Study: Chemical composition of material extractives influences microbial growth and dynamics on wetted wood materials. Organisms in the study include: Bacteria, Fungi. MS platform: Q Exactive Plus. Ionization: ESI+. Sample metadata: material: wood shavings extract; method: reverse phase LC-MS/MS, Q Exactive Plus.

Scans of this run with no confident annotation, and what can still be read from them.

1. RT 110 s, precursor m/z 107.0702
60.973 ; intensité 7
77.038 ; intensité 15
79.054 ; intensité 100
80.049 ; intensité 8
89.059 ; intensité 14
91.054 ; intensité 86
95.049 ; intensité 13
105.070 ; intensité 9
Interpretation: Composition C4H11O3+; not identified further.

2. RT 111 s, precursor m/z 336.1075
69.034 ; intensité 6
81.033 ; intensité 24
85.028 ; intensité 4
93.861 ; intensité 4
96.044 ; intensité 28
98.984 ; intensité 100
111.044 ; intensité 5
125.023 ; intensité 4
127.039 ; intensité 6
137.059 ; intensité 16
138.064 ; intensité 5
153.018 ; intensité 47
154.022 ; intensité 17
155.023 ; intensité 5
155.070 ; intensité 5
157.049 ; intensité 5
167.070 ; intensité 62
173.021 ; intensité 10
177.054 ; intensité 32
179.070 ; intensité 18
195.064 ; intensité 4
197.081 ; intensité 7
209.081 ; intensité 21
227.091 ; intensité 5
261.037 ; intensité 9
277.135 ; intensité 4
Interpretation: Ion formula probably C16H18NO7+. Another ion of the same compound would help confirm this. (p = 0.63).
Assigned peaks: m/z 69.034 C4H5O+; m/z 81.033 C5H5O+; m/z 85.028 C4H5O2+; m/z 96.044 C5H6NO+; m/z 111.044 C6H7O2+; m/z 125.023 C6H5O3+; m/z 127.039 C6H7O3+; m/z 137.059 C8H9O2+; m/z 153.018 C7H5O4+; m/z 155.070 C8H11O3+; m/z 157.049 C7H9O4+; m/z 167.070 C9H11O3+; m/z 177.054 C10H9O3+; m/z 179.070 C10H11O3+; m/z 195.064 C10H11O4+; m/z 197.081 C10H13O4+; m/z 209.081 C11H13O4+; m/z 227.091 C11H15O5+

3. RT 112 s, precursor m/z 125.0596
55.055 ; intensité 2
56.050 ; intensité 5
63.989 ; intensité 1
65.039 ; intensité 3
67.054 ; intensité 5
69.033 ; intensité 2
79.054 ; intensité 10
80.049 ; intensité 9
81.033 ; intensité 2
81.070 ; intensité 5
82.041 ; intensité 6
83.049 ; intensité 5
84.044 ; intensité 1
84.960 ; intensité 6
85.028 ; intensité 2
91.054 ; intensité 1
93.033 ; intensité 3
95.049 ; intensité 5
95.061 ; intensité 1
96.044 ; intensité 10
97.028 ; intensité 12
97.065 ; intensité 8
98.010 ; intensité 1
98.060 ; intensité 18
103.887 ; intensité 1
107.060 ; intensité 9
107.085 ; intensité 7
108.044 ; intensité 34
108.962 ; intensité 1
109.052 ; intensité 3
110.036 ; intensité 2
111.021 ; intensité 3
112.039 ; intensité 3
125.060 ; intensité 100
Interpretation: Ion C7H9O2+, likely [M+H]+ of C7H8O2; structure open.

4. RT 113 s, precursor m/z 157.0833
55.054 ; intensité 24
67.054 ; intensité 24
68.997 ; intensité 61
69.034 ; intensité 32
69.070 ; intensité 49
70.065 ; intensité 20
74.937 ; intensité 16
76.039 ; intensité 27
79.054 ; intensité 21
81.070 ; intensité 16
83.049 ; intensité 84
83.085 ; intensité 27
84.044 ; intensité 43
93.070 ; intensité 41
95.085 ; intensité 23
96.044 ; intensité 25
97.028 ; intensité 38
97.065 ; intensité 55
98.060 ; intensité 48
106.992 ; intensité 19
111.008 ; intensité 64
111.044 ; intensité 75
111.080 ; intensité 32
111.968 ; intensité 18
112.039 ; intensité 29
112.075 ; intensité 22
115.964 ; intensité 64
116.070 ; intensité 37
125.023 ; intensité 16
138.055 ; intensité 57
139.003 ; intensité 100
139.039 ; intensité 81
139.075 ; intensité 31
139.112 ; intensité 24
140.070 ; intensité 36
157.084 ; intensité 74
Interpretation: By mass alone: 116.070 C5H10NO2+, 112.075 C6H10NO+, 112.039 C5H6NO2+, 111.044 C6H7O2+, 98.060 C5H8NO+, 97.028 C5H5O2+, 96.044 C5H6NO+, 84.044 C4H6NO+, 83.049 C5H7O+. Possible markers: 84.044 (glutamate or glutamine fragment).

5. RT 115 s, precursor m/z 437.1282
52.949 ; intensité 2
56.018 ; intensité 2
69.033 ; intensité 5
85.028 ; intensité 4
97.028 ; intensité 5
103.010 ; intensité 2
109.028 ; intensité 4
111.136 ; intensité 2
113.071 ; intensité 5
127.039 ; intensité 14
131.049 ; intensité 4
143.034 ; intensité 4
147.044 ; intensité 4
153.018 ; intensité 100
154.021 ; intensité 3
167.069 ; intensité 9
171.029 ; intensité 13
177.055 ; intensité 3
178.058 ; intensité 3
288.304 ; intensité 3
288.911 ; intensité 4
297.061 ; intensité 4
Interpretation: By mass alone: 171.029 C7H7O5+, 127.039 C6H7O3+, 113.071 C5H9N2O+.

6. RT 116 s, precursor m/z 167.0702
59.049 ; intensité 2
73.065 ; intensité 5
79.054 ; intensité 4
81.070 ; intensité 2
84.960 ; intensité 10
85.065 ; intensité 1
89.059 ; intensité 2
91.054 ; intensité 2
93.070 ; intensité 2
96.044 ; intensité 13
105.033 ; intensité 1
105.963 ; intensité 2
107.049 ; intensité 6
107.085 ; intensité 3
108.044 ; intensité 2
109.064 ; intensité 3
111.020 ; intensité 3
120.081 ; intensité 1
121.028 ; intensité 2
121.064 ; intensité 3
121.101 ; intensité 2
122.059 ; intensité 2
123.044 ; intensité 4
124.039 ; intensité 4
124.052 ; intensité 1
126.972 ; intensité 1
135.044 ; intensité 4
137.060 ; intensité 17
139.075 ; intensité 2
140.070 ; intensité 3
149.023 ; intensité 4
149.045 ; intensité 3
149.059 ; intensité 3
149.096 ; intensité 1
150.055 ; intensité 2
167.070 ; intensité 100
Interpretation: Ion C9H11O3+, likely [M+H]+ of C9H10O3; structure open. (p = 0.71).
Assigned peaks: m/z 59.049 C3H7O+; m/z 79.054 C6H7+ loss of C3H4O3; m/z 81.070 C6H9+ loss of C3H2O3; m/z 85.065 C5H9O+ loss of C4H2O2; m/z 91.054 C7H7+ loss of C2H4O3; m/z 93.070 C7H9+ loss of C2H2O3; m/z 105.033 C7H5O+ loss of C2H6O2; m/z 107.049 C7H7O+ loss of C2H4O2; m/z 109.064 C7H9O+ loss of C2H2O2; m/z 121.028 C7H5O2+ loss of C2H6O; m/z 121.064 C8H9O+ loss of CH2O2; m/z 123.044 C7H7O2+ loss of C2H4O; m/z 135.044 C8H7O2+ loss of CH4O; m/z 137.060 C8H9O2+ loss of CH2O; m/z 139.075 C8H11O2+ loss of CO; m/z 149.059 C9H9O2+ loss of H2O; m/z 167.070 precursor
Structure candidates for C9H10O3 [M+H]+, most likely first: 6% COC(C(=O)O)c1ccccc1; 4% 3-(4-hydroxyphenyl)propionic acid, O=C(O)CCc1ccc(O)cc1; 90% something else

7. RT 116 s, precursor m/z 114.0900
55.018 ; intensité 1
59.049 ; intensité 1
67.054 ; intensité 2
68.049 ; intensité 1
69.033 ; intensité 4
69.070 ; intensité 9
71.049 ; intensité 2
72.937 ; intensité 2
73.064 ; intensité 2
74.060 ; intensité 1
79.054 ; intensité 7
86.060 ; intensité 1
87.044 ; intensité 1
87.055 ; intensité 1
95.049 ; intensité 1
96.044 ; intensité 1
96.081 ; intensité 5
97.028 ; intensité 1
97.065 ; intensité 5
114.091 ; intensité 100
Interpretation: Ion C6H12NO+, likely [M+H]+ of C6H11NO; structure open. (p = 0.86).
Assigned peaks: m/z 55.018 C3H3O+ loss of C3H9N; m/z 59.049 C3H7O+ loss of C3H5N; m/z 67.054 C5H7+ loss of CH5NO; m/z 68.049 C4H6N+ loss of C2H6O; m/z 69.033 C4H5O+ loss of C2H7N; m/z 69.070 C5H9+ loss of CH3NO; m/z 71.049 C4H7O+ loss of C2H5N; m/z 73.064 C4H9O+ loss of C2H3N; m/z 74.060 C3H8NO+ loss of C3H4; m/z 79.054 C6H7+ loss of H2O + NH3; m/z 86.060 C4H8NO+ loss of C2H4; m/z 96.081 C6H10N+ loss of H2O; m/z 97.065 C6H9O+ loss of NH3; m/z 114.091 precursor

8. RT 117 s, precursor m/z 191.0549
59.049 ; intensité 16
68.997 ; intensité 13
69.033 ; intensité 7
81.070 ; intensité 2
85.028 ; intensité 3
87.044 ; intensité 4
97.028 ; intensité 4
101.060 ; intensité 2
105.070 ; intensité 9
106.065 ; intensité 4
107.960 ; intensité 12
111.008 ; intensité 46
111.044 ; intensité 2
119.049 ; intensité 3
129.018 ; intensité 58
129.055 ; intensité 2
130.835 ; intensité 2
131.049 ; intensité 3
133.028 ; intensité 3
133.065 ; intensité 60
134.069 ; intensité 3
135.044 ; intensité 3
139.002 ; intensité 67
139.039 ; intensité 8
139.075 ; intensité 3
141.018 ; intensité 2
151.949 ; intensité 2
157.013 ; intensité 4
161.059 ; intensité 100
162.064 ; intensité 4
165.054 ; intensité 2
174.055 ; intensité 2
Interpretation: Ion C7H11O6+, likely [M+H]+ of C7H10O6; structure open. (p = 0.81).
Assigned peaks: m/z 59.049 C3H7O+; m/z 68.997 C3HO2+; m/z 69.033 C4H5O+; m/z 87.044 C4H7O2+; m/z 111.008 C5H3O3+ loss of C2H8O3; m/z 129.018 C5H5O4+ loss of C2H6O2; m/z 157.013 C6H5O5+ loss of CH6O

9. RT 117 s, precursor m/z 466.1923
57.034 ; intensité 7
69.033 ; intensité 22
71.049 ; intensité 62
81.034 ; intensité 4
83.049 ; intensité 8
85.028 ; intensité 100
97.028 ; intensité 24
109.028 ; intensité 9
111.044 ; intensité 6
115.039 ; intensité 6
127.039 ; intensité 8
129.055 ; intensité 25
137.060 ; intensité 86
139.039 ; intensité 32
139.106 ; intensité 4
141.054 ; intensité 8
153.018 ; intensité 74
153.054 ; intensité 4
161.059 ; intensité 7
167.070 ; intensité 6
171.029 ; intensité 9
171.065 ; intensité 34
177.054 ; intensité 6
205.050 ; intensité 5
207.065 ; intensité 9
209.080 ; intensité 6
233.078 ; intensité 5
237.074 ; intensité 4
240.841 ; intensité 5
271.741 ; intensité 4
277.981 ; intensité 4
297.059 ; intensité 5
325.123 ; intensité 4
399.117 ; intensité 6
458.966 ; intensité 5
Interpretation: Ion formula probably C19H32NO12+. (p = 0.63).
Assigned peaks: m/z 57.034 C3H5O+; m/z 69.033 C4H5O+; m/z 71.049 C4H7O+; m/z 83.049 C5H7O+; m/z 85.028 C4H5O2+; m/z 97.028 C5H5O2+; m/z 109.028 C6H5O2+; m/z 111.044 C6H7O2+; m/z 115.039 C5H7O3+; m/z 127.039 C6H7O3+; m/z 129.055 C6H9O3+; m/z 137.060 C8H9O2+; m/z 139.039 C7H7O3+; m/z 141.054 C7H9O3+; m/z 153.018 C7H5O4+; m/z 153.054 C8H9O3+; m/z 161.059 C10H9O2+; m/z 167.070 C9H11O3+; m/z 171.029 C7H7O5+; m/z 171.065 C8H11O4+; m/z 177.054 C10H9O3+; m/z 207.065 C11H11O4+; m/z 209.080 C11H13O4+; m/z 237.074 C12H13O5+

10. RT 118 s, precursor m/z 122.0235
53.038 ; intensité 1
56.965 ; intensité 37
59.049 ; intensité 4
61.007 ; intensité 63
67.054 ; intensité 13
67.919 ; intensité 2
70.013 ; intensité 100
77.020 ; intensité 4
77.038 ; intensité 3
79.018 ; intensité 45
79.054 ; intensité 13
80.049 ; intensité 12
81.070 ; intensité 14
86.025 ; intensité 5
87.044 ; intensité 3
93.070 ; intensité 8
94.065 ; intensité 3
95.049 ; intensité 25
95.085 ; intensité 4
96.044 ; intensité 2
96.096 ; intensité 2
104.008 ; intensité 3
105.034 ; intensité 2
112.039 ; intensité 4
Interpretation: Composition C6H4NO2+; not identified further. Some main peaks are unassigned, so the spectrum may be mixed.

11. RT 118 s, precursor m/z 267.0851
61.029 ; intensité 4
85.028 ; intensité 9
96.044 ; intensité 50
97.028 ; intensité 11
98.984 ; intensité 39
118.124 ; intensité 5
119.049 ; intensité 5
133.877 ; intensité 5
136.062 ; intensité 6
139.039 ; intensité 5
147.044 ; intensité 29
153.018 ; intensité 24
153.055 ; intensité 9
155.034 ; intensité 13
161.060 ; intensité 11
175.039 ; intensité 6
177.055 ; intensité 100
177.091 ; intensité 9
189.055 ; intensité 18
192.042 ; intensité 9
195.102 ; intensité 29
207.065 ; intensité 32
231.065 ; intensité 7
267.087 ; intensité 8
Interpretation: Ion formula probably C13H15O6+. (p = 0.64).
Assigned peaks: m/z 61.029 C2H5O2+; m/z 85.028 C4H5O2+; m/z 97.028 C5H5O2+; m/z 119.049 C8H7O+; m/z 139.039 C7H7O3+; m/z 147.044 C9H7O2+; m/z 153.018 C7H5O4+; m/z 153.055 C8H9O3+; m/z 155.034 C7H7O4+; m/z 161.060 C10H9O2+; m/z 175.039 C10H7O3+ loss of C3H8O3; m/z 177.055 C10H9O3+ loss of C3H6O3; m/z 177.091 C11H13O2+ loss of C2H2O4; m/z 189.055 C11H9O3+ loss of C2H6O3; m/z 195.102 C11H15O3+ loss of C2O3; m/z 207.065 C11H11O4+ loss of C2H4O2; m/z 231.065 C13H11O4+ loss of 2 H2O; m/z 267.087 precursor

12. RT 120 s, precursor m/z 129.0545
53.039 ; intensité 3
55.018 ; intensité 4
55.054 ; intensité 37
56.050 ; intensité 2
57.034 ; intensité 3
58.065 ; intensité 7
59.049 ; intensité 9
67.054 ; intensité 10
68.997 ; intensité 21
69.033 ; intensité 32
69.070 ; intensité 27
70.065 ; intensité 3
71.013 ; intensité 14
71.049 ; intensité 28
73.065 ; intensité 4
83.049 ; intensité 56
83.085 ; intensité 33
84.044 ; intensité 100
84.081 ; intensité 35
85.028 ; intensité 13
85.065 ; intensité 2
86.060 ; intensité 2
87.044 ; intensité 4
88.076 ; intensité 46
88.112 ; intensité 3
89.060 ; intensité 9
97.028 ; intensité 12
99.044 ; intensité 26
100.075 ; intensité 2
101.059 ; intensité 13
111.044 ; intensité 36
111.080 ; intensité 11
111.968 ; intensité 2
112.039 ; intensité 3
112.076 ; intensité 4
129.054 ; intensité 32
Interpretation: Precursor loses H2O to 111.044, CH2O2 to 83.049, C2H4O2 to 69.033, C2H2O3 to 55.054. By mass alone: 111.044 C6H7O2+, 101.059 C5H9O2+, 99.044 C5H7O2+, 97.028 C5H5O2+, 89.060 C4H9O2+, 85.028 C4H5O2+, 84.044 C4H6NO+, 83.049 C5H7O+, 71.049 C4H7O+, 71.013 C3H3O2+, 69.070 C5H9+, 69.033 C4H5O+, 67.054 C5H7+, 59.049 C3H7O+, 55.054 C4H7+. Possible markers: 84.044 (glutamate or glutamine fragment).

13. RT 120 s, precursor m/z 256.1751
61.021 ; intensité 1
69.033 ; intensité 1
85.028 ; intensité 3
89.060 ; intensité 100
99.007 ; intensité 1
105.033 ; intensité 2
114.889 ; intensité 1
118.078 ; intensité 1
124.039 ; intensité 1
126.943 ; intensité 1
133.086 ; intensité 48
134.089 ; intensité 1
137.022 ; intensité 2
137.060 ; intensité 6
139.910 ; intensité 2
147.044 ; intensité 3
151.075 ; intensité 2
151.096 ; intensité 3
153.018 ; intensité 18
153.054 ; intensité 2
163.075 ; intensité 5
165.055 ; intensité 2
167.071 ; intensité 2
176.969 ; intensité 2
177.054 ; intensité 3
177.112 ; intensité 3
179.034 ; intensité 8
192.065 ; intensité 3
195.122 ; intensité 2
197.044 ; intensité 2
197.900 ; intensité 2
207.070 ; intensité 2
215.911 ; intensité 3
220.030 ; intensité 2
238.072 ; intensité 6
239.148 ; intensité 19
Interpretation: Likely pentaethylene glycol, OCCOCCOCCOCCOCCO (C10H22O6, [M+NH4]+). (p = 0.86).
Assigned peaks: m/z 89.060 C4H9O2+ (piece *CCOCCO); m/z 133.086 C6H13O3+ (piece *CCOCCOCCO); m/z 137.060 C8H9O2+; m/z 239.148 C10H23O6+ loss of NH3
Structure candidates for C10H22O6 [M+NH4]+, most likely first: 86% pentaethylene glycol, OCCOCCOCCOCCOCCO; 14% something else

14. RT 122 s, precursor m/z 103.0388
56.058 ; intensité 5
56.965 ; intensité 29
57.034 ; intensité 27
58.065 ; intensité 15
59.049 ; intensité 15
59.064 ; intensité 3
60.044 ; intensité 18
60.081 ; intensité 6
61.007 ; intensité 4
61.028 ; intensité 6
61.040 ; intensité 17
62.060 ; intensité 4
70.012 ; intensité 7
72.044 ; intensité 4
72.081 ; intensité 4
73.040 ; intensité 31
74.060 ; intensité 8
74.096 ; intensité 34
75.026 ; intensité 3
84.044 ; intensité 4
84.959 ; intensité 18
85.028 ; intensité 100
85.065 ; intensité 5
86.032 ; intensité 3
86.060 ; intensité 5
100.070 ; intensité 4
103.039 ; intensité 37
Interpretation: Ion C4H7O3+, likely [M+H]+ of C4H6O3; structure open.

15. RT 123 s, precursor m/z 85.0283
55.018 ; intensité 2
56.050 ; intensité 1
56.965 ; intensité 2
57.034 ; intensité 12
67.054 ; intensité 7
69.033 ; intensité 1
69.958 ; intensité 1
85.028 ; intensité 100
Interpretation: Ion formula probably C4H5O2+. May be an in-source fragment. (p = 0.82).
Assigned peaks: m/z 55.018 C3H3O+ loss of CH2O; m/z 57.034 C3H5O+ loss of CO; m/z 85.028 precursor

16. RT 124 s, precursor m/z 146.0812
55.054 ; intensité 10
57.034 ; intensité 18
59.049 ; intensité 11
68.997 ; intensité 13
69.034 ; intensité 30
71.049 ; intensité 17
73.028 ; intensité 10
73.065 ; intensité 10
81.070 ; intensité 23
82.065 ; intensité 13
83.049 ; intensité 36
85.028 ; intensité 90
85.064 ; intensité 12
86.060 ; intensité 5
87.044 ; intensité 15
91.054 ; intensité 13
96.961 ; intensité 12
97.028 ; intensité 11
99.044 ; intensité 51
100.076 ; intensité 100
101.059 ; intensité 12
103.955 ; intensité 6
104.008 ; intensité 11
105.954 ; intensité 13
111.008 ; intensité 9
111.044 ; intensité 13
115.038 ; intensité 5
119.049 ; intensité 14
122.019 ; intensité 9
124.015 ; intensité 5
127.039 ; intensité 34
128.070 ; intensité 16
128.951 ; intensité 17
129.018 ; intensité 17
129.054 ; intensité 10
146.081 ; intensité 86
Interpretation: Ion C6H12NO3+, likely [M+H]+ of C6H11NO3; structure open. This scan alone may not settle the call. (p = 0.89).
Assigned peaks: m/z 55.054 C4H7+ loss of C2H5NO3; m/z 57.034 C3H5O+ loss of C3H7NO2; m/z 59.049 C3H7O+ loss of C3H5NO2; m/z 68.997 C3HO2+ loss of C3H11NO; m/z 69.034 C4H5O+ loss of C2H7NO2; m/z 71.049 C4H7O+ loss of C2H5NO2; m/z 73.028 C3H5O2+ loss of C3H7NO; m/z 73.065 C4H9O+ loss of C2H3NO2; m/z 82.065 C5H8N+ loss of CH2O2 + H2O; m/z 83.049 C5H7O+ loss of CH5NO2; m/z 85.028 C4H5O2+ loss of C2H7NO; m/z 85.064 C5H9O+ loss of CH3NO2; m/z 86.060 C4H8NO+ loss of C2H4O2; m/z 87.044 C4H7O2+ loss of C2H5NO; m/z 97.028 C5H5O2+ loss of CH7NO; m/z 99.044 C5H7O2+ loss of CH5NO; m/z 100.076 C5H10NO+ loss of CH2O2; m/z 101.059 C5H9O2+ loss of CH3NO; m/z 111.044 C6H7O2+ loss of H2O + NH3; m/z 115.038 C5H7O3+ loss of CH5N; m/z 128.070 C6H10NO2+ loss of H2O; m/z 129.054 C6H9O3+ loss of NH3; m/z 146.081 precursor
